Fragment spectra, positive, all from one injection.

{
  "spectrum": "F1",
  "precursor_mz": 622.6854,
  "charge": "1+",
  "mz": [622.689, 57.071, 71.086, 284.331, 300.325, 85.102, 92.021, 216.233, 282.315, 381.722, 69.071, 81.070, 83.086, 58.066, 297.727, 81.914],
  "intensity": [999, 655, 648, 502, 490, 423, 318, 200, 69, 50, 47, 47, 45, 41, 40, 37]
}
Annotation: Best ion formula, uncertain: C42H88NO+. Eluted at 1194 s.
Peak formulas, by exact mass: 622.689: C42H88NO+ precursor; 284.331: C19H42N+; 216.233: C13H30NO+; 85.102: C6H13+; 83.086: C6H11+; 81.070: C6H9+; 71.086: C5H11+; 69.071: C5H9+; 58.066: C3H8N+; 57.071: C4H9+

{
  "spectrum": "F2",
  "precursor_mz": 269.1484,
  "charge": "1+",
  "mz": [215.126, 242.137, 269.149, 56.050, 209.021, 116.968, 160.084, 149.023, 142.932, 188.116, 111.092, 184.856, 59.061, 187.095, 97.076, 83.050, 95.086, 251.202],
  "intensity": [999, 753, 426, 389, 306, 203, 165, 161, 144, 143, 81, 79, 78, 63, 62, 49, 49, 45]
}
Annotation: Fragments with one fitting formula: 111.092 C6H11N2+, 97.076 C5H9N2+. Eluted at 1194 s.

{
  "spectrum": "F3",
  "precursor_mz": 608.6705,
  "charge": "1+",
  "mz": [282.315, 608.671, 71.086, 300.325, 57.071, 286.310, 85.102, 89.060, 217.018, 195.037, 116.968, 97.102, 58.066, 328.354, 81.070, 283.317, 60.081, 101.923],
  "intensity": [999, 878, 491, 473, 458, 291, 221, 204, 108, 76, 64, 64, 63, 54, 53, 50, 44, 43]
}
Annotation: Best ion formula, uncertain: C41H86NO+. Eluted at 1195 s.

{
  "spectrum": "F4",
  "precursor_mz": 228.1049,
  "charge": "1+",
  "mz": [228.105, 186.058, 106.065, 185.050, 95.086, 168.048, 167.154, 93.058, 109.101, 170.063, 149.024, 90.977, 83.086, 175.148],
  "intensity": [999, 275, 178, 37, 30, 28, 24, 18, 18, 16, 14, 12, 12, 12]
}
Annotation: Best ion formula, uncertain: C11H18NO2S+. The call may need more than this one scan. Eluted at 1196 s.
Peak formulas, by exact mass: 228.105: C11H18NO2S+ precursor; 186.058: C8H12NO2S+ loss of C3H6; 185.050: C8H11NO2S+•; 170.063: C8H12NOS+ loss of C3H6O; 168.048: C8H10NOS+ loss of C3H8O; 109.101: C8H13+; 106.065: C7H8N+; 95.086: C7H11+; 83.086: C6H11+

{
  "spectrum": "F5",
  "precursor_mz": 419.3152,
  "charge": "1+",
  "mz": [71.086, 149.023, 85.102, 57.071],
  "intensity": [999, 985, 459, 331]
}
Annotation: C26H43O4+; most likely C26H42O4 as [M+H]+. No structure assigned. Class: Benzene and substituted derivatives. Eluted at 1196 s.
Peak formulas, by exact mass: 149.023: C8H5O3+; 85.102: C6H13+; 71.086: C5H11+; 57.071: C4H9+
Chance of each structure for C26H42O4 [M+H]+: Diisononyl phthalate, CC(C)CCCCCCOC(=O)c1ccccc1C(=O)OCCCCCCC(C)C (0.30); Bis(3,5,5-trimethylhexyl) phthalate, CC(CCOC(=O)c1ccccc1C(=O)OCCC(C)CC(C)(C)C)CC(C)(C)C (0.05); bis(2,4-dimethylheptyl) benzene-1,2-dicarboxylate, CCCC(C)CC(C)COC(=O)c1ccccc1C(=O)OCC(C)CC(C)CCC (0.03); other (0.62)

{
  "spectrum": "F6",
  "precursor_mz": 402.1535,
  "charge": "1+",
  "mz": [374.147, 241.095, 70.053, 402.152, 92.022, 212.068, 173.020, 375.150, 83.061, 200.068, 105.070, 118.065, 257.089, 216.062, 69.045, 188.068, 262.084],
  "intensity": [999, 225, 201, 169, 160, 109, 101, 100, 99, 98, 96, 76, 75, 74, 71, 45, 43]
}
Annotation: Fragments with one fitting formula: 118.065 C8H8N+, 105.070 C8H9+, 83.061 C4H7N2+, 69.045 C3H5N2+. Ranked ion formulas (unconfirmed): C15H22ClN9NaO+ (score 0.32, explains 95%). Eluted at 1196 s.

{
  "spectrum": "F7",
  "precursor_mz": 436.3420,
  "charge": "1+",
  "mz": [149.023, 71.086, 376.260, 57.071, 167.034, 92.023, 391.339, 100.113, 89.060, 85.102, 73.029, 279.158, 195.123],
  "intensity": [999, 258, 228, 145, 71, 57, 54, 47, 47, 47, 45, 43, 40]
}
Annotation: Tentatively Diisononyl phthalate, CC(C)CCCCCCOC(=O)c1ccccc1C(=O)OCCCCCCC(C)C or a related isomer (C26H42O4, [M+NH4]+). Class: Benzene and substituted derivatives. Eluted at 1197 s.
Peak formulas, by exact mass: 167.034: C8H7O4+; 149.023: C8H5O3+; 85.102: C6H13+; 73.029: C3H5O2+; 71.086: C5H11+; 57.071: C4H9+
Chance of each structure for C26H42O4 [M+NH4]+: Diisononyl phthalate, CC(C)CCCCCCOC(=O)c1ccccc1C(=O)OCCCCCCC(C)C (0.53); Dinonyl phthalate, CCCCCCCCCOC(=O)c1ccccc1C(=O)OCCCCCCCCC (0.04); other (0.43)

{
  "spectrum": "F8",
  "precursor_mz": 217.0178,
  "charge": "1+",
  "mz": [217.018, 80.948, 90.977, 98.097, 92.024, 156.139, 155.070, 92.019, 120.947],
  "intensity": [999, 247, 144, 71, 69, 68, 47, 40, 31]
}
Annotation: Reads as inorganic or metal-containing ion. This scan alone may not settle the call. Eluted at 1197 s.

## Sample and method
Organism: Homo sapiens
MS platform: Q-Exactive MS
Study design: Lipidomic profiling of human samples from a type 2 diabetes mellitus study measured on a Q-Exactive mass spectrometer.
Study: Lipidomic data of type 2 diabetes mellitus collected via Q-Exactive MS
